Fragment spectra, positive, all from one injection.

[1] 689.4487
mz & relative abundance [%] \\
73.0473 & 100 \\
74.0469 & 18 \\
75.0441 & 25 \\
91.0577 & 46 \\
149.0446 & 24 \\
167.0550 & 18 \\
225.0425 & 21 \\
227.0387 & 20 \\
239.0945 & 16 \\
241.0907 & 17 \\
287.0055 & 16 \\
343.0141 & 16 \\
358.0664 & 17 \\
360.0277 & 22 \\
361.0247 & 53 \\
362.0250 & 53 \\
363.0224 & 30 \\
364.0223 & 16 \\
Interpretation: Small ions: 149.0446 C5H9O5+, 75.0441 C3H7O2+. Elutes at 12.3 min. Energy setting: 30.

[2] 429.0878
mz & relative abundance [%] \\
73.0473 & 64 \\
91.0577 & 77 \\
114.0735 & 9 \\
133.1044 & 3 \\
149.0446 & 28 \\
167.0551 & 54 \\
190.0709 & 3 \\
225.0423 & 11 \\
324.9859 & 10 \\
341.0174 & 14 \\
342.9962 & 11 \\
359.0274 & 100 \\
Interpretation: Likely siloxane background ion. Elutes at 12.3 min. Energy setting: 30.

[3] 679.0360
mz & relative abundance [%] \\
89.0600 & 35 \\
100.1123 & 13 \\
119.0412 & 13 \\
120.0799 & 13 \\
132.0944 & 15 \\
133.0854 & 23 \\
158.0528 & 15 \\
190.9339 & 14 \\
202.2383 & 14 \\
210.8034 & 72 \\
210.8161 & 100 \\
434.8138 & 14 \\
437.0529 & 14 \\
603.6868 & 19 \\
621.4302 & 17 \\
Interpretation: Small ions: 100.1123 C6H14N+, 89.0600 C4H9O2+. Elutes at 12.3 min. Energy setting: 30.

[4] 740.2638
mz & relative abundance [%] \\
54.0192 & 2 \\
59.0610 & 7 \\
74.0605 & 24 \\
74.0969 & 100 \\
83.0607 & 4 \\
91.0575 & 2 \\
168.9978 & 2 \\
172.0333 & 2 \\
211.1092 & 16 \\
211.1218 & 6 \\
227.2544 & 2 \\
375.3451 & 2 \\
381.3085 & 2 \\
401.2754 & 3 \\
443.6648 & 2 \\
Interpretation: Small ions: 74.0969 C4H12N+, 74.0605 C3H8NO+. Elutes at 12.3 min. Energy setting: 30.

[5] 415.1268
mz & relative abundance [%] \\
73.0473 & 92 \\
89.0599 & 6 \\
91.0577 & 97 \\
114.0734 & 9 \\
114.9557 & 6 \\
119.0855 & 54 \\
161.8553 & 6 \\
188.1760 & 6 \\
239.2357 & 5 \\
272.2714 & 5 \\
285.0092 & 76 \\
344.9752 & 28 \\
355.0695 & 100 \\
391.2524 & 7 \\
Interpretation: Likely siloxane background ion. Elutes at 12.3 min. Energy setting: 30.

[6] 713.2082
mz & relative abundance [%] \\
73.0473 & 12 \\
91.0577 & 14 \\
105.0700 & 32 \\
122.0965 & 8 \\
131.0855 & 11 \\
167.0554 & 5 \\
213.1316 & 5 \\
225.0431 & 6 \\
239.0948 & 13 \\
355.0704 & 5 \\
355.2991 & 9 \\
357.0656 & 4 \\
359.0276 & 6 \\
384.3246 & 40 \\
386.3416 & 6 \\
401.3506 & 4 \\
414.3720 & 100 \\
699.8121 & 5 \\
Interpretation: Small ions: 131.0855 C10H11+, 122.0965 C8H12N+, 105.0700 C8H9+. The spectrum may be mixed. Elutes at 12.3 min. Energy setting: 30.

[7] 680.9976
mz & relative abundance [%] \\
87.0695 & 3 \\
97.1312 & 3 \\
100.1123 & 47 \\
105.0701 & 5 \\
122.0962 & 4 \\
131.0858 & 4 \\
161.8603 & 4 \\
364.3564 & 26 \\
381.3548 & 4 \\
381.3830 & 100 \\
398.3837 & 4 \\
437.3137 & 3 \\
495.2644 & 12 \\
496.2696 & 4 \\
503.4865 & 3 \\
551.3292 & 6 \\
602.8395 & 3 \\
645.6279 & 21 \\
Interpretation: Small ions: 105.0701 C8H9+, 100.1123 C6H14N+. Elutes at 12.3 min. Energy setting: 30.

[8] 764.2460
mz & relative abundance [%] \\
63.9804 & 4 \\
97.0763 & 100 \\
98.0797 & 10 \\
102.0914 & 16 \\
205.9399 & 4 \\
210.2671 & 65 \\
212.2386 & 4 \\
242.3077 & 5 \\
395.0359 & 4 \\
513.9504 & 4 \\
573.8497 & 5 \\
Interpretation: Small ions: 102.0914 C5H12NO+, 97.0763 C5H9N2+. Elutes at 12.3 min. Energy setting: 30.

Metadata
Instrument: Thermo Q Exactive HF-X Orbitrap
Run type: pooled QC
Method: reversed phase C30, polarity switching
Sample: sec fraction: QC Pool; chromatography: Reversed phase; Thermo Accucore C30 (150 x 2.1 mm, 2.6 µm); sample source: Plasma VLDL Fraction
Dataset: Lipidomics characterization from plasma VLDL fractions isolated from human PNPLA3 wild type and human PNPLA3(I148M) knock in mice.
